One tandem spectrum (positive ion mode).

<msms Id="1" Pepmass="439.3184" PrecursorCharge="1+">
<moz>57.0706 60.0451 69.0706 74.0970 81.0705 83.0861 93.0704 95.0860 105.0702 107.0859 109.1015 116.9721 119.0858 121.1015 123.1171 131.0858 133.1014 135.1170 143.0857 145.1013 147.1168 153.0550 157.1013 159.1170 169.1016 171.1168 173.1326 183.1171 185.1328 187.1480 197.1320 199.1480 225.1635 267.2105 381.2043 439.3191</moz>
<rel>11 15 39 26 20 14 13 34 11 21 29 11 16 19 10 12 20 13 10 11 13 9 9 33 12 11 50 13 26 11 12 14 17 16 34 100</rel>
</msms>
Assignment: Fragments with one fitting formula: 173.1326 C13H17+, 171.1168 C13H15+, 169.1016 C13H13+, 159.1170 C12H15+, 157.1013 C12H13+, 153.0550 C8H9O3+, 147.1168 C11H15+, 145.1013 C11H13+, 143.0857 C11H11+, 135.1170 C10H15+, 131.0858 C10H11+, 123.1171 C9H15+, 119.0858 C9H11+, 109.1015 C8H13+, 107.0859 C8H11+, 105.0702 C8H9+, 95.0860 C7H11+, 93.0704 C7H9+, 81.0705 C6H9+. It comes off at 577 s.

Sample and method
Source given for the study: environmental samples
MS platform: Q Exactive HF
Preparation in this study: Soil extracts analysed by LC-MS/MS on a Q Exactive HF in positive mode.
Material: forest soil
Setting: forest
Method: positive mode LC-MS/MS, Q Exactive HF
Data set: Tuebingen Forest Soil Meta-Metabolome
